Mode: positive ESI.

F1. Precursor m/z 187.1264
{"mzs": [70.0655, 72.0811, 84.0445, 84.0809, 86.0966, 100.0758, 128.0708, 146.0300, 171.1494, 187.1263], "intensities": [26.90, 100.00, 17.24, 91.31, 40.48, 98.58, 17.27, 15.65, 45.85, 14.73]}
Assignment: Low-mass fragments fit 86.0966 C5H12N+, 84.0809 C5H10N+, 72.0811 C4H10N+, 70.0655 C4H8N+. Commonly read as 86.0966 (leucine or isoleucine immonium), 84.0809 (lysine or pipecolate immonium), 70.0655 (proline immonium), though other structures fit. Elutes at 27 s.

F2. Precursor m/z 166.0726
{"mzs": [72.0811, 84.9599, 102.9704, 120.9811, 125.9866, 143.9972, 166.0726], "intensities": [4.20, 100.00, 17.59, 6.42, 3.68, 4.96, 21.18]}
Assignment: Tentative composition C6H8N5O+. This spectrum alone may not be enough to confirm it. Some main peaks are unassigned, so the spectrum may be mixed. Elutes at 27 s.

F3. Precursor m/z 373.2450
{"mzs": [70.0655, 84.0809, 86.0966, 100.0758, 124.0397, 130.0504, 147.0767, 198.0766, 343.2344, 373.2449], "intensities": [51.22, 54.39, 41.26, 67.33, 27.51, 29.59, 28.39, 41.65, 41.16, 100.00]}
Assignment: Tentative composition C17H33N4O5+. This spectrum alone may not be enough to confirm it. Confidence 0.56. Elutes at 28 s.
Assigned peaks: m/z 70.0655 C4H8N+; m/z 84.0809 C5H10N+; m/z 86.0966 C5H12N+; m/z 100.0758 C5H10NO+; m/z 124.0397 C6H6NO2+; m/z 130.0504 C5H8NO3+; m/z 147.0767 C5H11N2O3+; m/z 198.0766 C9H12NO4+; m/z 343.2344 C16H31N4O4+ loss of CH2O; m/z 373.2449 precursor

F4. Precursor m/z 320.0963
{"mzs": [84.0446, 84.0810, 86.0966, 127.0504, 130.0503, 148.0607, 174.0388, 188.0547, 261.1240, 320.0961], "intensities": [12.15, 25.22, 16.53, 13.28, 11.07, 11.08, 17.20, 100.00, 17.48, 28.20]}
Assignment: Precursor loses C5H8O4 to 188.0547, C6H10O4 to 174.0388. Low-mass fragments fit 130.0503 C5H8NO3+, 127.0504 C5H7N2O2+, 86.0966 C5H12N+, 84.0810 C5H10N+, 84.0446 C4H6NO+. Commonly read as 86.0966 (leucine or isoleucine immonium), 84.0810 (lysine or pipecolate immonium), though other structures fit. Elutes at 29 s.

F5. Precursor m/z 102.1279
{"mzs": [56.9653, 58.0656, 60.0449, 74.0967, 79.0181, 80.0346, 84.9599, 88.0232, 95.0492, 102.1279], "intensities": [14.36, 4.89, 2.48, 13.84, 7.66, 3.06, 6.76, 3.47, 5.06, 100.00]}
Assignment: Likely formula C6H15N ([M+H]+, ion C6H16N+). Elutes at 29 s.

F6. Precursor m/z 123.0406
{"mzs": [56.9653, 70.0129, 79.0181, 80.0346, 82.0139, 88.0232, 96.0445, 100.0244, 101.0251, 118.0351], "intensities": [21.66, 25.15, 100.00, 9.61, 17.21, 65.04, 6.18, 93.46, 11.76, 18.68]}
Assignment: Tentative composition C2H7N2O4+. Possibly formed in the source. Some main peaks are unassigned, so the spectrum may be mixed. Elutes at 29 s.

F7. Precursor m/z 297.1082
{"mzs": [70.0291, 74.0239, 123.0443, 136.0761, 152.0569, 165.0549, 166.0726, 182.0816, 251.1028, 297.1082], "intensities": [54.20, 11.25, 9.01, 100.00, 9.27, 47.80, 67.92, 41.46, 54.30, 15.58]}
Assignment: Tentatively NC(CC(=O)NC(Cc1ccc(O)cc1)C(=O)O)C(=O)O (C13H16N2O6, [M+H]+). Confidence 0.62. Elutes at 30 s.
Possible structures for C13H16N2O6 [M+H]+ (probability): NC(CC(=O)NC(Cc1ccc(O)cc1)C(=O)O)C(=O)O 0.62; Aspartyltyrosine, NC(CC(=O)O)C(=O)NC(Cc1ccc(O)cc1)C(=O)O 0.09; something else 0.29
Assigned peaks: m/z 70.0291 C3H4NO+; m/z 74.0239 C2H4NO2+; m/z 123.0443 C7H7O2+; m/z 136.0761 C8H10NO+; m/z 165.0549 C9H9O3+; m/z 182.0816 C9H12NO3+; m/z 251.1028 C12H15N2O4+ loss of CH2O2; m/z 297.1082 precursor

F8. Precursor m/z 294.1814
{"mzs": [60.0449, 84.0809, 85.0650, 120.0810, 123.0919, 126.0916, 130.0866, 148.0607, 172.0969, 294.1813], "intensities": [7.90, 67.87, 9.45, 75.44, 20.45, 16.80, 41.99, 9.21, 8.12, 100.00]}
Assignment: Tentative composition C15H24N3O3+. Confidence 0.66. Elutes at 31 s.
Possible structures for C15H23N3O3 [M+H]+ (probability): phenylalanyllysine, NCCCCC(NC(=O)C(N)Cc1ccccc1)C(=O)O 0.41; something else 0.59
Assigned peaks: m/z 60.0449 C2H6NO+; m/z 84.0809 C5H10N+; m/z 85.0650 C5H9O+; m/z 120.0810 C8H10N+; m/z 123.0919 C7H11N2+; m/z 126.0916 C7H12NO+; m/z 130.0866 C6H12NO2+; m/z 172.0969 C8H14NO3+; m/z 294.1813 precursor

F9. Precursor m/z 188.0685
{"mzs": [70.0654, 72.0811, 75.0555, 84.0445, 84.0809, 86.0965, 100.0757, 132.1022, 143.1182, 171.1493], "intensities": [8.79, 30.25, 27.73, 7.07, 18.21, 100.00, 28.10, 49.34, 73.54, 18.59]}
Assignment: Low-mass fragments fit 84.0809 C5H10N+, 84.0445 C4H6NO+, 75.0555 C2H7N2O+, 70.0654 C4H8N+. Commonly read as 84.0809 (lysine or pipecolate immonium), though other structures fit. Elutes at 32 s.

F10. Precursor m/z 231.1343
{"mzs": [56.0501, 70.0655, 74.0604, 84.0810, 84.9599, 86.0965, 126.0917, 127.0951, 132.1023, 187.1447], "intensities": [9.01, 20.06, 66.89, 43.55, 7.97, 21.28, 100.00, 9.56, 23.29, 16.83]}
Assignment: Likely N,N'-Diacetyl-lysine, CC(=O)NCCCCC(NC(C)=O)C(=O)O (C10H18N2O4, [M+H]+). Confidence 0.74. Elutes at 32 s.
Possible structures for C10H18N2O4 [M+H]+ (probability): N,N'-Diacetyl-lysine, CC(=O)NCCCCC(NC(C)=O)C(=O)O 0.74; something else 0.26
Assigned peaks: m/z 56.0501 C3H6N+; m/z 70.0655 C4H8N+; m/z 74.0604 C3H8NO+; m/z 84.0810 C5H10N+; m/z 86.0965 C5H12N+; m/z 126.0917 C7H12NO+; m/z 132.1023 C6H14NO2+ loss of C4H5NO2; m/z 187.1447 C9H19N2O2+ loss of CO2

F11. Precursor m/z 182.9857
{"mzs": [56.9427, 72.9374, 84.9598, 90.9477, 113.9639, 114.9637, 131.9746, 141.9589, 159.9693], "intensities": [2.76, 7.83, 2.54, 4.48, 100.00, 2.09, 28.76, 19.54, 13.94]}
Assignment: Reads as inorganic or metal-containing ion. Confidence 0.80. Elutes at 32 s.

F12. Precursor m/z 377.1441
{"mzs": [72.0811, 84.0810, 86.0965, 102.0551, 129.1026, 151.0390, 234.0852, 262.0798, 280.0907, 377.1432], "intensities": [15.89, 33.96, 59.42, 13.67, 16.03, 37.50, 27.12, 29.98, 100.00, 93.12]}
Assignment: Tentative composition C15H22N4NaO6+. Confidence 0.70. Elutes at 33 s.
Assigned peaks: m/z 72.0811 C4H10N+; m/z 84.0810 C5H10N+; m/z 86.0965 C5H12N+; m/z 102.0551 C4H8NO2+; m/z 129.1026 C6H13N2O+; m/z 151.0390 C8H7O3+; m/z 234.0852 C9H13N3NaO3+; m/z 262.0798 C10H13N3NaO4+; m/z 280.0907 C10H15N3NaO5+ loss of C5H7NO; m/z 377.1432 precursor

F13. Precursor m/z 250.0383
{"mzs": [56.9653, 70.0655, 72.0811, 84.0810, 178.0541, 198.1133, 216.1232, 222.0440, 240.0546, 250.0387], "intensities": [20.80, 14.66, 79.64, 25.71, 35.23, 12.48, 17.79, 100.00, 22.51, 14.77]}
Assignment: Ranked ion formulas (unconfirmed): C8H12NO6S+ (61% of fragment height). If right, neutral C8H11NO6S, [M+H]+. Under C8H12NO6S+: fragment formulas: 222.0440 C7H12NO5S+, 178.0541 C6H12NO3S+, 84.0810 C5H10N+, 72.0811 C4H10N+, 70.0655 C4H8N+. Precursor loses CO to 222.0440. Elutes at 33 s.

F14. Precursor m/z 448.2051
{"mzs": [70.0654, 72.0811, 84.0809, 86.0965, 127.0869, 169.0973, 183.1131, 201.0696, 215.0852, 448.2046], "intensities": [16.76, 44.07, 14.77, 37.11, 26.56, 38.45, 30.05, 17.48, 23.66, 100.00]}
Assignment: Ranked ion formulas (unconfirmed): C17H30N5O9+ (100% of fragment height). Low-mass fragments fit 127.0869 C6H11N2O+, 86.0965 C5H12N+, 84.0809 C5H10N+, 72.0811 C4H10N+, 70.0654 C4H8N+. Commonly read as 86.0965 (leucine or isoleucine immonium), 84.0809 (lysine or pipecolate immonium), 70.0654 (proline immonium), though other structures fit. Elutes at 34 s.

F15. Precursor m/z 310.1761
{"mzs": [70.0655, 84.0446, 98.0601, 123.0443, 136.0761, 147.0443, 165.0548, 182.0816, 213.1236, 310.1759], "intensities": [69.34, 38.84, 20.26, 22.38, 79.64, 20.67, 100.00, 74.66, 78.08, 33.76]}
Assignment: Likely Pro-Pro-Pro, O=C(O)C1CCCN1C(=O)C1CCCN1C(=O)C1CCCN1 or a close isomer (C15H23N3O4, [M+H]+). Confidence 0.73. Elutes at 34 s.
Possible structures for C15H23N3O4 [M+H]+ (probability): Pro-Pro-Pro, O=C(O)C1CCCN1C(=O)C1CCCN1C(=O)C1CCCN1 0.73; something else 0.27
Assigned peaks: m/z 70.0655 C4H8N+; m/z 84.0446 C4H6NO+; m/z 98.0601 C5H8NO+; m/z 123.0443 C7H7O2+; m/z 136.0761 C8H10NO+; m/z 147.0443 C9H7O2+; m/z 165.0548 C9H9O3+; m/z 182.0816 C9H12NO3+; m/z 213.1236 C10H17N2O3+ loss of C5H7NO; m/z 310.1759 precursor

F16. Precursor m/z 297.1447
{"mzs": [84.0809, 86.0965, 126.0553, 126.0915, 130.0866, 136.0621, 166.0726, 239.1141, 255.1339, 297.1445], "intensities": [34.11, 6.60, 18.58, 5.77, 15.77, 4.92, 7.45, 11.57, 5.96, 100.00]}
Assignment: Likely formula C14H20N2O5 ([M+H]+, ion C14H21N2O5+). Confidence 0.88. Elutes at 36 s.
Possible structures (probability): CC(=O)NC(CCCCn1ccc(=O)c(O)c1C)C(=O)O as [M+H]+ (in silico) 0.07; CC(=O)NC(CCCC[n+]1cc(O)cc(CO)c1)C(=O)O as [M]+ 0.06; CC(=O)NC(CCCCn1cc(O)c(=O)cc1C)C(=O)O as [M+H]+ (in silico) 0.05; something else 0.82
Assigned peaks: m/z 84.0809 C5H10N+; m/z 86.0965 C5H12N+; m/z 126.0553 C6H8NO2+; m/z 126.0915 C7H12NO+; m/z 130.0866 C6H12NO2+; m/z 255.1339 C12H19N2O4+ loss of C2H2O; m/z 297.1445 precursor

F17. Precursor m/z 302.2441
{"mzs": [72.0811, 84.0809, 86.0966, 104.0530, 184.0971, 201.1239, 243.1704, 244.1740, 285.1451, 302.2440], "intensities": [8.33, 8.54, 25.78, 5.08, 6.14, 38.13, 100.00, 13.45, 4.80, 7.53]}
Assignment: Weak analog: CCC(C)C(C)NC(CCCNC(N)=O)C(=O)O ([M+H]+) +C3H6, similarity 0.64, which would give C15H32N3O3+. Ranked ion formulas (unconfirmed): C15H32N3O3+ (69% of fragment height). Precursor loses C3H9N to 243.1704. Low-mass fragments fit 86.0966 C5H12N+, 84.0809 C5H10N+, 72.0811 C4H10N+. Commonly read as 86.0966 (leucine or isoleucine immonium), though other structures fit. Elutes at 36 s.

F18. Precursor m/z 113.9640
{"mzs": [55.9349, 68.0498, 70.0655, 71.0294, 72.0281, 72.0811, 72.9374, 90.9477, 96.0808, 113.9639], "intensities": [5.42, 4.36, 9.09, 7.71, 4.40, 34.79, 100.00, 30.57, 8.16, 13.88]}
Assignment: Reads as iron adduct ion (FeC2H4NO+). A better scan would help confirm this. Confidence 0.95. Elutes at 37 s.

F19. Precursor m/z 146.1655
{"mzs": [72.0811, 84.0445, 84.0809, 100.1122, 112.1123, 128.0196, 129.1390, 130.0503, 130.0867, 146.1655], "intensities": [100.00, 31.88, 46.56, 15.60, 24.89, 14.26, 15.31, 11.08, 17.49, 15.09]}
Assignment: Best structure, with high confidence: spermidine, NCCCCNCCCN (C7H19N3, [M+H]+). Some main peaks are unassigned, so the spectrum may be mixed. Elutes at 37 s.

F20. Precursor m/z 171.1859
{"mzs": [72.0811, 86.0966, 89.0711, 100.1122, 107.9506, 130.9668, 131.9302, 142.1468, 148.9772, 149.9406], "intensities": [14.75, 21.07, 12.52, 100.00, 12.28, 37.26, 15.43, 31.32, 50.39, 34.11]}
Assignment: Likely formula C10H22N2 ([M+H]+, ion C10H23N2+). Elutes at 39 s.

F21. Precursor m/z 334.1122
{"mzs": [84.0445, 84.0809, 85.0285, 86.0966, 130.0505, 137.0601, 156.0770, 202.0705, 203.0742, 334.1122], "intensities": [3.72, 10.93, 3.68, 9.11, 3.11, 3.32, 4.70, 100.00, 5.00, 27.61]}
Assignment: [M+Na]+ of C12H17N5O5; a weak lead is N2,N2-Dimethylguanosine, CN(C)c1nc2c(ncn2C2OC(CO)C(O)C2O)c(=O)[nH]1 or something close to it. Confidence 0.52. Elutes at 39 s.
Possible structures for C12H17N5O5 [M+Na]+ (probability): N2,N2-Dimethylguanosine, CN(C)c1nc2c(ncn2C2OC(CO)C(O)C2O)c(=O)[nH]1 0.37; something else 0.63
Assigned peaks: m/z 84.0809 C5H10N+; m/z 86.0966 C5H12N+; m/z 156.0770 C6H10N3O2+; m/z 202.0705 C7H9N5NaO+; m/z 334.1122 precursor

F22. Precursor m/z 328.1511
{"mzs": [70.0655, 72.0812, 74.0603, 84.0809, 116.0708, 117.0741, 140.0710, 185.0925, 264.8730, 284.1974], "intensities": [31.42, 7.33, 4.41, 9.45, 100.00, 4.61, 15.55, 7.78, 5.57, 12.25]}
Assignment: Likely formula C14H21N3O6 ([M+H]+, ion C14H22N3O6+). Confidence 0.89. Elutes at 41 s.
Possible structures (probability): CC(O)C(NC(=O)C1CCC(=O)N1)C(=O)N1CCCC1C(=O)O as [M+H]+ (in silico) 0.16; Glu-Thr-Pro, CC(O)C(NC(=O)C(N)CCC(=O)O)C(=O)N1CCCC1C(=O)O as [M+H-H2O]+ 0.05; something else 0.79
Assigned peaks: m/z 70.0655 C4H8N+; m/z 72.0812 C4H10N+; m/z 74.0603 C3H8NO+; m/z 84.0809 C5H10N+; m/z 116.0708 C5H10NO2+; m/z 140.0710 C7H10NO2+; m/z 185.0925 C8H13N2O3+

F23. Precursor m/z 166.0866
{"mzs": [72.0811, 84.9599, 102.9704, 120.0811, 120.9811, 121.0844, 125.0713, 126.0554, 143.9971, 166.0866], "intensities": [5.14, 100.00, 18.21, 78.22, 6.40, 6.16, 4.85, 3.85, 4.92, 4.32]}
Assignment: Composition C9H12NO2+; not identified further. Some main peaks are unassigned, so the spectrum may be mixed. Elutes at 42 s.

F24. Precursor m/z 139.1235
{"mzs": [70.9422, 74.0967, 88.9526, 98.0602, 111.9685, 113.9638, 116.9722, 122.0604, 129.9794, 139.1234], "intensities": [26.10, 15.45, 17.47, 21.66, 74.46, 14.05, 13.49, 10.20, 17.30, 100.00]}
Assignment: Tentative composition C8H15N2+. This spectrum alone may not be enough to confirm it. Some main peaks are unassigned, so the spectrum may be mixed. Elutes at 42 s.

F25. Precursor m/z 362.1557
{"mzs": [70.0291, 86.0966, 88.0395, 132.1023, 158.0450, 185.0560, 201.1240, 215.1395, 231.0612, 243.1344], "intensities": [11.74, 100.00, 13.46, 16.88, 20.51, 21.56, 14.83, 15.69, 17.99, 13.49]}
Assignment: Likely formula C14H23N3O8 ([M+H]+, ion C14H24N3O8+). Confidence 0.99. Elutes at 42 s.
Possible structures for C14H23N3O8 [M+H]+ (probability): Asp-Asp-Ile, CCC(C)C(NC(=O)C(CC(=O)O)NC(=O)C(N)CC(=O)O)C(=O)O 0.15; Asp-Asp-Leu, CC(C)CC(NC(=O)C(CC(=O)O)NC(=O)C(N)CC(=O)O)C(=O)O 0.14; something else 0.71
Assigned peaks: m/z 70.0291 C3H4NO+; m/z 86.0966 C5H12N+; m/z 88.0395 C3H6NO2+; m/z 132.1023 C6H14NO2+; m/z 158.0450 C6H8NO4+; m/z 185.0560 C7H9N2O4+; m/z 201.1240 C9H17N2O3+; m/z 215.1395 C10H19N2O3+; m/z 231.0612 C8H11N2O6+; m/z 243.1344 C11H19N2O4+

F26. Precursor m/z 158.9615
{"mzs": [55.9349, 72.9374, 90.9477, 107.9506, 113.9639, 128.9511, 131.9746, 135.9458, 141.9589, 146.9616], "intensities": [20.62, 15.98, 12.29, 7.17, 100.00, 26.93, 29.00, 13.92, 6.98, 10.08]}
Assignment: Reads as inorganic or metal-containing ion. Confidence 0.80. Elutes at 44 s.

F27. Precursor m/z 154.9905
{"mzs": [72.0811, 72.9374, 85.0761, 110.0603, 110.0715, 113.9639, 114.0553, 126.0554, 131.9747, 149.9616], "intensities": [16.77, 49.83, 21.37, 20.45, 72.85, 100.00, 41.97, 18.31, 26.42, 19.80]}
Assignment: Reads as iron adduct ion (FeC4H7N2O+). Confidence 0.97. Elutes at 45 s.

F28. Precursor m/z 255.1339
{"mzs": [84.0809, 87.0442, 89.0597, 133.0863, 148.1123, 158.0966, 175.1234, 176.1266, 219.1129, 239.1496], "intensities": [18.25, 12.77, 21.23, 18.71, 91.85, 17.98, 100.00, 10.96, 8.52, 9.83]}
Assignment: Tentatively pyrraline, NC(CCCCn1c(C=O)ccc1CO)C(=O)O (C12H18N2O4, [M+H]+). Confidence 0.55. Elutes at 50 s.
Possible structures for C12H18N2O4 [M+H]+ (probability): pyrraline, NC(CCCCn1c(C=O)ccc1CO)C(=O)O 0.55; something else 0.45
Assigned peaks: m/z 84.0809 C5H10N+; m/z 87.0442 C4H7O2+; m/z 89.0597 C4H9O2+; m/z 133.0863 C6H13O3+; m/z 148.1123 C10H14N+; m/z 158.0966 C11H12N+ loss of CH7NO4; m/z 175.1234 C11H15N2+ loss of CH4O4; m/z 219.1129 C12H15N2O2+ loss of 2 H2O

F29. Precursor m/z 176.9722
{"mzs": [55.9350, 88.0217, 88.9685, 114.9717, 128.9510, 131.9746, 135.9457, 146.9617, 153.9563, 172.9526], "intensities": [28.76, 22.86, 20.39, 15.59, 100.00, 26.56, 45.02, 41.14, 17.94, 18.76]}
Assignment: Reads as inorganic or metal-containing ion. Confidence 0.80. Elutes at 52 s.

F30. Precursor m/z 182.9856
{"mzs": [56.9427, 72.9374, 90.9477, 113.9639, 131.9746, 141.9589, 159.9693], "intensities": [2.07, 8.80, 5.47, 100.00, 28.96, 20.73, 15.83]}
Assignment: Reads as inorganic or metal-containing ion. Confidence 0.80. Elutes at 53 s.

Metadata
Source: Mus musculus
Acquired on: Q Exactive
Treatment: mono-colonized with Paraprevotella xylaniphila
Material: feces
Project: Mono-Colonized GF Reporter Mice
Keywords: Germ-free, Mouse
Accession: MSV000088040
